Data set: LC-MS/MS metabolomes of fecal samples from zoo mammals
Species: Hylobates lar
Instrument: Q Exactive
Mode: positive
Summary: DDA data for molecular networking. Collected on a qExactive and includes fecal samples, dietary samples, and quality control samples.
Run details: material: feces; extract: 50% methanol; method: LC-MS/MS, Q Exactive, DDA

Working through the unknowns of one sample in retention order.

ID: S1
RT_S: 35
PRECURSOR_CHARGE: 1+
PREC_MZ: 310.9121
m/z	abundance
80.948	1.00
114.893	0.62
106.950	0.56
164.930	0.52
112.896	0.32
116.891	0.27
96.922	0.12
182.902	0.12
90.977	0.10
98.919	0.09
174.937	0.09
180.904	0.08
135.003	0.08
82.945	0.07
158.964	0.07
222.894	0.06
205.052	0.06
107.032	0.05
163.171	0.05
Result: Reads as inorganic or metal-containing ion. Confidence 0.80.

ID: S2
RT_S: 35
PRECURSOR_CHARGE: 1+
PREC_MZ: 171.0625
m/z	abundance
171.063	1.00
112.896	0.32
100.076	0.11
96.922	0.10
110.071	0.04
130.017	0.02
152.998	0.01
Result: Ion formula probably C6H12NaO4+. This scan alone may not settle the call.

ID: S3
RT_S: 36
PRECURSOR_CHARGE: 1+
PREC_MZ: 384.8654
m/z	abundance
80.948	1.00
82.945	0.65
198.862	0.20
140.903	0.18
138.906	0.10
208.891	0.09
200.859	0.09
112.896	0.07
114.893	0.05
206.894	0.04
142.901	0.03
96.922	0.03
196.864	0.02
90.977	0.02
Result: Reads as inorganic or metal-containing ion. Confidence 0.80.

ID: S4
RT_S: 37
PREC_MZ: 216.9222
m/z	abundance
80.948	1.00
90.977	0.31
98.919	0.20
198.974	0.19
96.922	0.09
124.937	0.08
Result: Reads as inorganic or metal-containing ion. Confidence 0.80.

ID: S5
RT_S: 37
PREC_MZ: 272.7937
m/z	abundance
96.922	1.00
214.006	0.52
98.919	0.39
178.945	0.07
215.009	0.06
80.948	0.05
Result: Reads as inorganic or metal-containing ion. Confidence 0.80.

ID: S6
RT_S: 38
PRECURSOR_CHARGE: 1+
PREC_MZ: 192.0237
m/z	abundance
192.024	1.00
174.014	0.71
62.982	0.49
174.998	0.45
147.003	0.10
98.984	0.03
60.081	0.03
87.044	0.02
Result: Losses from the precursor: NH3 to 174.998, H2O to 174.014, CH3NO to 147.003, C5H7NO3 to 62.982.

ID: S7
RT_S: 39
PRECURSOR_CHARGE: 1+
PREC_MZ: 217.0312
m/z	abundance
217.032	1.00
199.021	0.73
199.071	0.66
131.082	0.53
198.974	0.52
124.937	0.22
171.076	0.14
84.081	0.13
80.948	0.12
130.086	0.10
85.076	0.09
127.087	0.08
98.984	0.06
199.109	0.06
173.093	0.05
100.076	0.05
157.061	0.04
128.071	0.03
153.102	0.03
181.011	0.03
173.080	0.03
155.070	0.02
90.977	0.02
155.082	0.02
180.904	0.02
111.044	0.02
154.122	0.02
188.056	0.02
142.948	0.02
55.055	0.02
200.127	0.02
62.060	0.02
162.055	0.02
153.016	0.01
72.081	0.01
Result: Losses from the precursor: H2O to 199.021.

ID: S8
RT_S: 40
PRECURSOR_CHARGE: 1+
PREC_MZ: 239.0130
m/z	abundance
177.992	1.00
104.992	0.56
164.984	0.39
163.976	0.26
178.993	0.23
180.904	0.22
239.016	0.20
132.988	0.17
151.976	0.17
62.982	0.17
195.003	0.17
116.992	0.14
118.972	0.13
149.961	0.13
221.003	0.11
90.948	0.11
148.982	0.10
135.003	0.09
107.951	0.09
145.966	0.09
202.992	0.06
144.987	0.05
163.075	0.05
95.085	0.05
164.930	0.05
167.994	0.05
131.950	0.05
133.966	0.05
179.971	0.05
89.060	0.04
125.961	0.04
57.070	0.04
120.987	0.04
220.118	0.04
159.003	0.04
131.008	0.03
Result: Losses from the precursor: H2O to 221.003, C6H8O6 to 62.982.

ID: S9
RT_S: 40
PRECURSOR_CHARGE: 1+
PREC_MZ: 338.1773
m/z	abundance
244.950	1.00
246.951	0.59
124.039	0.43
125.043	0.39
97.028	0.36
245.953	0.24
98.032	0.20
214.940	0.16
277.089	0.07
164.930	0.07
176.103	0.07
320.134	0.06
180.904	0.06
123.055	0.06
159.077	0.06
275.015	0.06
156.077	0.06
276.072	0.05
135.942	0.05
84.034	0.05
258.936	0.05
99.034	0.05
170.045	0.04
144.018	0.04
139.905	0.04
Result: Small ions: 124.039 C6H6NO2+, 123.055 C6H7N2O+, 97.028 C5H5O2+.

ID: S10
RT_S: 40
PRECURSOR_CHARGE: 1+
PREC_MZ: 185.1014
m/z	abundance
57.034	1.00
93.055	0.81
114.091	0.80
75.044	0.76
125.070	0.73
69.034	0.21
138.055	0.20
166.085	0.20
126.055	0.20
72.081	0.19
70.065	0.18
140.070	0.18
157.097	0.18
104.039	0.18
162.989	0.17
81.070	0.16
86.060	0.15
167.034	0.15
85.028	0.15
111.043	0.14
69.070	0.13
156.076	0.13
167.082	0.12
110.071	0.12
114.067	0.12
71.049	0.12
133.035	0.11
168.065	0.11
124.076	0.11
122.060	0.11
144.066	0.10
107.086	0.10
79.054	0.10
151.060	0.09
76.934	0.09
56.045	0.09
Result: The ion at 93.055 would be the monomer if this is a proton-bound dimer. Small ions: 157.097 C7H13N2O2+, 156.076 C6H10N3O2+, 140.070 C7H10NO2+, 126.055 C6H8NO2+, 114.091 C6H12NO+, 107.086 C8H11+, 93.055 C3H9O3+, 86.060 C4H8NO+, 81.070 C6H9+, 71.049 C4H7O+, 69.070 C5H9+, 69.034 C4H5O+, 57.034 C3H5O+.

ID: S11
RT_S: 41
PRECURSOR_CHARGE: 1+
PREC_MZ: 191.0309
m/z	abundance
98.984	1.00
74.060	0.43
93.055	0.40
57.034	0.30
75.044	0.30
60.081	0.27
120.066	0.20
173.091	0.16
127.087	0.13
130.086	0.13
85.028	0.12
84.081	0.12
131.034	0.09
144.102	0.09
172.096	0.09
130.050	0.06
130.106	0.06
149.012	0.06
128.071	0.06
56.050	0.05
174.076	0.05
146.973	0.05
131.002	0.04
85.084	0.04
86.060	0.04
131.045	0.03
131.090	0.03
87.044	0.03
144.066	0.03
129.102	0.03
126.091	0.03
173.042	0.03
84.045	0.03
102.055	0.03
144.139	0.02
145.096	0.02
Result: Losses from the precursor: H3PO4 to 93.055. Small ions: 93.055 C3H9O3+, 85.028 C4H5O2+, 74.060 C3H8NO+, 57.034 C3H5O+.

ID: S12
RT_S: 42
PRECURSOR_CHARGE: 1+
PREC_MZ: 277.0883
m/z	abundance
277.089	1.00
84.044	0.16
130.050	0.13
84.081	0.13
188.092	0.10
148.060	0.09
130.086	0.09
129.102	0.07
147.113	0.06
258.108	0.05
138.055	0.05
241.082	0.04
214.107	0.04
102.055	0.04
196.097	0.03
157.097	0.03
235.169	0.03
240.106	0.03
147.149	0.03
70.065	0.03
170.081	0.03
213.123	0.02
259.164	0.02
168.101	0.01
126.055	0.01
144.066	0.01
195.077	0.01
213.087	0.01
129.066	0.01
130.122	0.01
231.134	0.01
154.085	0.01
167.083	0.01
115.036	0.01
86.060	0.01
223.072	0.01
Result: Small ions: 70.065 C4H8N+.

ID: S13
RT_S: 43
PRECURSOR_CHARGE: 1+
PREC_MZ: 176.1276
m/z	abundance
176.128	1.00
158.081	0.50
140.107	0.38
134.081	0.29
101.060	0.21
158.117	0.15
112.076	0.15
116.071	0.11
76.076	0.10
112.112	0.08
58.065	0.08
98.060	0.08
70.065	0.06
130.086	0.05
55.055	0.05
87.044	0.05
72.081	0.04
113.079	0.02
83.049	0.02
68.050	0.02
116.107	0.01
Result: Ion C8H18NO3+, likely [M+H]+ of C8H17NO3; structure open. Confidence 0.95.
Assigned peaks: 176.128 = C8H18NO3+ precursor | 158.117 = C8H16NO2+ | 140.107 = C8H14NO+ | 134.081 = C5H12NO3+ | 130.086 = C6H12NO2+ | 116.071 = C5H10NO2+ | 112.112 = C7H14N+ | 112.076 = C6H10NO+ | 101.060 = C5H9O2+ | 98.060 = C5H8NO+ | 87.044 = C4H7O2+ | 83.049 = C5H7O+ | 76.076 = C3H10NO+ | 72.081 = C4H10N+ | 70.065 = C4H8N+ | 68.050 = C4H6N+ | 58.065 = C3H8N+ | 55.055 = C4H7+
Possible structures for C8H17NO3 [M+H]+ (probability): 5-(3-hydroxypropylamino)pentanoic acid, O=C(O)CCCCNCCCO (0.26) | not listed (0.74)

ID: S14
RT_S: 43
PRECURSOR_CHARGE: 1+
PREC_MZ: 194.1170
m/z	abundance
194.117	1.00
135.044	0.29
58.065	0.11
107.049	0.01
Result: Tentatively (4-carboxyphenyl)methyl-trimethylazanium, C[N+](C)(C)Cc1ccc(C(=O)O)cc1 or a related isomer (C11H16NO2, [M]+). Confidence 0.52.
Assigned peaks: 194.117 = C11H16NO2+ precursor | 135.044 = C8H7O2+ | 58.065 = C3H8N+
Possible structures for C11H16NO2 [M]+ (probability): (4-carboxyphenyl)methyl-trimethylazanium, C[N+](C)(C)Cc1ccc(C(=O)O)cc1 (0.50) | (3-carboxyphenyl)methyl-trimethylazanium, C[N+](C)(C)Cc1cccc(C(=O)O)c1 (0.06) | not listed (0.44)

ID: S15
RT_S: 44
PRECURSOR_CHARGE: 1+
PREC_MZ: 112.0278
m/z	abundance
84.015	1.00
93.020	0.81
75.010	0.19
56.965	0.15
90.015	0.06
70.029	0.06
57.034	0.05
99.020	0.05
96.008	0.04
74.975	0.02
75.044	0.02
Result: Small ions: 70.029 C3H4NO+.

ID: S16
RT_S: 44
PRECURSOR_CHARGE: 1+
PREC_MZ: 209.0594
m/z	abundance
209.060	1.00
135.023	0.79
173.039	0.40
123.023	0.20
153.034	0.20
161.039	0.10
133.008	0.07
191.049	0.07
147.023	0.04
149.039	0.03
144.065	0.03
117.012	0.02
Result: Probably not a sample metabolite as such: calcium adduct ion, CaC8H13N2O2+. This scan alone may not settle the call. Confidence 0.69.
